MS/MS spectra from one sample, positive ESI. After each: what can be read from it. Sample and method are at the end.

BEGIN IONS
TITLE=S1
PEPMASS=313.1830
123.079 188 C8H11O+
159.082 198 C11H11O+
161.104 188
163.113 180 C11H15O+
171.081 319 C12H11O+
171.087 388
185.132 226 C14H17+
191.107 217 C12H15O2+
197.130 189 C15H17+
207.114 304 C16H15+
209.130 208 C16H17+
211.117 185
225.128 211 C16H17O+ loss of C4H8O2
239.183 221
267.174 611 C19H23O+ loss of CH2O2
285.189 182
295.170 999
296.169 178
END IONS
Ion formula probably C20H25O3+. This scan alone may not settle the call. RT = 10.9 min

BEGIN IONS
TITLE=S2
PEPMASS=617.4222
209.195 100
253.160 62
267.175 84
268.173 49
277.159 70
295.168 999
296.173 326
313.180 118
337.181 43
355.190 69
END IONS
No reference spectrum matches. No formula scored well. RT = 11.7 min

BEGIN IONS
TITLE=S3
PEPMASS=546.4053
139.075 101 C8H11O2+
167.071 92 C9H11O3+
185.081 999 C9H13O4+
186.085 113
203.091 48 C9H15O5+
225.075 97 C11H13O5+
245.102 430 C11H17O6+
246.105 48
281.135 46
297.203 42 C17H29O4+
355.216 51
357.226 133 C19H33O6+
469.351 43 C27H49O6+ loss of C2H7NO2
END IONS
Likely formula C29H52O8 ([M+NH4]+, ion C29H56NO8+). RT = 11.9 min

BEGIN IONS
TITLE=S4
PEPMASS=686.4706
102.091 514
149.063 46
219.174 78 C15H23O+
279.121 402 C15H19O5+
280.124 69
295.168 132
335.185 85 C19H27O5+
445.184 999 C24H29O8+
446.186 353
501.245 406 C28H37O8+
502.250 99
557.312 172 C32H45O8+
558.307 65 C31H44NO8+
END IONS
Ion formula probably C40H64NO8+. This scan alone may not settle the call. RT = 12.1 min

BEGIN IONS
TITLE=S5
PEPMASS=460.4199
95.085 121 C7H11+
109.101 133 C8H13+
135.118 132 C10H15+
191.180 498 C14H23+
192.184 137
217.197 260 C16H25+
233.192 238 C16H25O+
235.209 112
407.366 133 C30H47+ loss of 2 H2O + NH3
423.359 460
424.362 162
425.377 999 C30H49O+ loss of H2O + NH3
426.376 260 C29H48NO+ loss of CH6O
427.391 160
441.370 305
442.373 142
443.383 475 C30H51O2+ loss of NH3
444.392 153
END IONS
Ion formula C30H54NO2+; adduct and structure open. This scan alone may not settle the call. RT = 12.1 min

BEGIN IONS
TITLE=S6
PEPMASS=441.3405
81.069 142 C6H9+
95.084 157 C7H11+
109.101 136 C8H13+
123.118 198 C9H15+
137.133 247 C10H17+
149.133 319 C11H17+
165.091 999 C10H13O2+
166.095 118
179.106 91 C11H15O2+
205.124 248 C13H17O2+
205.197 168
231.138 221 C15H19O2+
273.184 130 C18H25O2+
287.198 92 C19H27O2+
299.199 97 C20H27O2+
341.244 144 C23H33O2+
423.323 774 C29H43O2+ loss of H2O
424.326 295
END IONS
Likely formula C29H44O3 ([M+H]+, ion C29H45O3+). Likely class: Prenol lipids. RT = 12.3 min.
Chance of each structure for C29H44O3 [M+H]+: Vatiquinone, CC(C)=CCCC(C)=CCCC(C)=CCCC(C)(O)CCC1=C(C)C(=O)C(C)=C(C)C1=O: 25% | 13'-hydroxy-alpha-tocotrienol, CC(=CCCC(C)=CCCC(C)=CCCC1(C)CCc2c(C)c(O)c(C)c(C)c2O1)CO: 6% | something else: 69%

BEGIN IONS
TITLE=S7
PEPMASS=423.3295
81.069 171 C6H9+
95.085 90 C7H11+
109.100 81 C8H13+
123.118 148 C9H15+
135.117 85 C10H15+
149.135 286
151.146 80
165.092 999 C10H13O2+
177.166 72
191.109 106
191.184 66
203.181 102 C15H23+
205.124 271 C13H17O2+
205.196 169 C15H25+
219.138 72 C14H19O2+
231.138 228 C15H19O2+
273.190 110
341.250 104 C23H33O2+ loss of C6H10
END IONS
Ion formula C29H43O2+; adduct and structure open. Likely class: Prenol lipids. This scan alone may not settle the call. RT = 12.3 min.
Chance of each structure: Vatiquinone, CC(C)=CCCC(C)=CCCC(C)=CCCC(C)(O)CCC1=C(C)C(=O)C(C)=C(C)C1=O as [M+H-H2O]+: 18% | CC(C)=CCCC(C)=CC=CC(C)=CCCC1(C)CCc2c(C)c(O)c(C)c(C)c2O1 as [M+H]+: 12% | something else: 70%

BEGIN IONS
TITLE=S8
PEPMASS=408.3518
107.049 194 C7H7O+
109.103 46
113.134 54 C8H17+
149.061 393 C9H9O2+
149.134 82 C11H17+
167.071 999 C9H11O3+
168.074 100
191.181 145 C14H23+
205.196 77 C15H25+
223.133 113 C13H19O3+
279.198 53 C17H27O3+
335.256 290 C21H35O3+ loss of C4H11N
336.262 85
END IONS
[M+NH4]+ of C25H42O3; probably Octyl-3,5-di-tert-butyl-4-hydroxyhydrocinnamate, CCCCCCCCOC(=O)CCc1cc(C(C)(C)C)c(O)c(C(C)(C)C)c1 or a near isomer. Likely class: Fatty Acyls. RT = 12.6 min.
Chance of each structure for C25H42O3 [M+NH4]+: Octyl-3,5-di-tert-butyl-4-hydroxyhydrocinnamate, CCCCCCCCOC(=O)CCc1cc(C(C)(C)C)c(O)c(C(C)(C)C)c1: 13% | something else: 87%

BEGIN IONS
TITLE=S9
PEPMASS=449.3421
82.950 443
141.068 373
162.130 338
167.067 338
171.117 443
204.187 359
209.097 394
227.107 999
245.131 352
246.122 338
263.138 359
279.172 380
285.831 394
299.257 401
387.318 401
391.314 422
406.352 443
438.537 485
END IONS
Ion formula probably C29H46NaO2+. This ion alone may not settle the call. Some main peaks are unassigned, so the spectrum may be mixed. RT = 12.8 min

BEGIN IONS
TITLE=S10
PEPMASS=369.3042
99.044 181 C5H7O2+
127.039 999 C6H7O3+
128.042 64
145.050 155 C6H9O4+
END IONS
Likely formula C22H40O4 ([M+H]+, ion C22H41O4+). RT = 13.0 min

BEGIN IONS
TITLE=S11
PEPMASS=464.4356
89.061 121
133.086 131
177.112 90
195.123 310 C8H19O5+
447.403 999 C26H55O5+ loss of NH3
447.461 55
448.406 322
464.430 41 C26H58NO5+ precursor
END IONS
[M+NH4]+ of C26H54O5; a weak lead is 2-[2-[2-(2-octadecoxyethoxy)ethoxy]ethoxy]ethanol, CCCCCCCCCCCCCCCCCCOCCOCCOCCOCCO or something close to it. Likely class: Organooxygen compounds. RT = 13.3 min.
Chance of each structure for C26H54O5 [M+NH4]+: 2-[2-[2-(2-octadecoxyethoxy)ethoxy]ethoxy]ethanol, CCCCCCCCCCCCCCCCCCOCCOCCOCCOCCO: 56% | something else: 44%

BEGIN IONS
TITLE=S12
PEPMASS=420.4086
89.058 213
107.070 46 C4H11O3+
133.085 211
151.096 881 C6H15O4+
151.122 42
152.101 71
341.341 47 C22H45O2+ loss of C2H9NO2
403.375 999 C24H51O4+ loss of NH3
404.381 267
END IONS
Likely formula C24H50O4 ([M+NH4]+, ion C24H54NO4+). This scan alone may not settle the call. RT = 13.3 min.
Chance of each structure for C24H50O4 [M+NH4]+: 2-[2-(2-octadecoxyethoxy)ethoxy]ethanol, CCCCCCCCCCCCCCCCCCOCCOCCOCCO: 41% | something else: 59%

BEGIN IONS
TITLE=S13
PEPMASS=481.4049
113.133 65 C8H17+
194.119 88 C11H16NO2+
222.113 999 C12H16NO3+
223.116 151
240.124 519 C12H18NO4+
241.126 66
334.239 186
335.241 59
352.249 154 C20H34NO4+
353.251 42
464.372 163 C28H50NO4+ loss of NH3
465.375 49
END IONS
Likely formula C28H49NO4 ([M+NH4]+, ion C28H53N2O4+). Likely class: Fatty Acyls. This scan alone may not settle the call. RT = 13.5 min

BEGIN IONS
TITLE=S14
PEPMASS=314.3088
97.067 194
97.099 359
109.101 200 C8H13+
111.079 320 C7H11O+
123.117 140 C9H15+
135.118 331 C10H15+
139.153 114
149.136 148
153.127 202 C10H17O+
167.144 269 C11H19O+
177.166 127
181.197 112 C13H25+
205.201 131
247.243 667 C18H31+ loss of CH9NO2
251.245 126
265.251 999 C18H33O+ loss of CH7NO
266.263 147
297.281 875 C19H37O2+ loss of NH3
END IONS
Likely formula C19H36O2 ([M+NH4]+, ion C19H40NO2+). This scan alone may not settle the call. RT = 13.6 min

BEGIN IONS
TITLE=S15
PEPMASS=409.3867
95.085 129 C7H11+
107.086 101 C8H11+
109.100 280 C8H13+
121.101 108 C9H13+
123.116 195 C9H15+
135.117 208 C10H15+
137.133 180 C10H17+
149.132 400 C11H17+
163.148 270 C12H19+
177.165 92 C13H21+
189.165 69 C14H21+
191.181 999 C14H23+
192.184 100
203.178 173 C15H23+
205.197 324
217.196 227 C16H25+
219.213 226 C16H27+
409.381 844 C30H49+ precursor
END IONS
Ion formula probably C30H49+. Possibly formed in the source. RT = 14.1 min

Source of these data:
Source given for the study: eudicotyledons
Acquired on: Maxis II q-TOF
Study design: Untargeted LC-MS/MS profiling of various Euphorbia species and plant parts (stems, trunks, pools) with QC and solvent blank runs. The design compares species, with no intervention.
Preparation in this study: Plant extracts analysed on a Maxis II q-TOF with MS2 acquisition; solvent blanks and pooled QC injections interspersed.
Material: stem
Title: Various plant parts
Tags: Euphorbia, LC-MS
